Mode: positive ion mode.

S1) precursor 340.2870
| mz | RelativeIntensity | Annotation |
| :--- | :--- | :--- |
| 298.275 | 100 | C18H36NO2+ (loss of C2H2O) |
| 280.266 | 59 | C18H34NO+ (loss of C2H4O2) |
| 299.279 | 17 |  |
| 163.076 | 15 | C10H11O2+ |
| 207.056 | 11 |  |
| 340.287 | 11 | precursor |
| 142.159 | 10 | C9H20N+ |
| 154.123 | 10 | C9H16NO+ |
| 281.271 | 9 |  |
| 105.034 | 8 | C7H5O+ |
| 251.081 | 8 |  |
| 318.208 | 7 |  |
| 97.103 | 6 | C7H13+ |
| 321.123 | 6 |  |
Annotation?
Ion formula probably C20H38NO3+. This scan alone may not settle the call. Confidence 0.74. tR 449 s.

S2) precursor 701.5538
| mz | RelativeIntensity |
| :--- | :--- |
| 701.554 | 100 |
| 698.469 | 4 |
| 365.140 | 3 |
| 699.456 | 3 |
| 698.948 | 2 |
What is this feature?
Ion formula probably C38H78NaO9+. Another ion of the same compound would help confirm this. tR 629 s.

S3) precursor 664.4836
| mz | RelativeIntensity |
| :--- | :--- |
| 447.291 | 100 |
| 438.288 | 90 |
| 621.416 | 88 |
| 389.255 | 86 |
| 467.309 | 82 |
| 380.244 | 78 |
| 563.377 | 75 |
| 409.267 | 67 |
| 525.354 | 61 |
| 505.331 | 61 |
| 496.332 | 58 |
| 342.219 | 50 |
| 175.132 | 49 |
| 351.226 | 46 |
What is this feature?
Ion formula probably C35H71NO8P+. Another ion of the same compound would help confirm this. tR 669 s.

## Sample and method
Organism: Homo sapiens
Acquired on: maXis
Preparation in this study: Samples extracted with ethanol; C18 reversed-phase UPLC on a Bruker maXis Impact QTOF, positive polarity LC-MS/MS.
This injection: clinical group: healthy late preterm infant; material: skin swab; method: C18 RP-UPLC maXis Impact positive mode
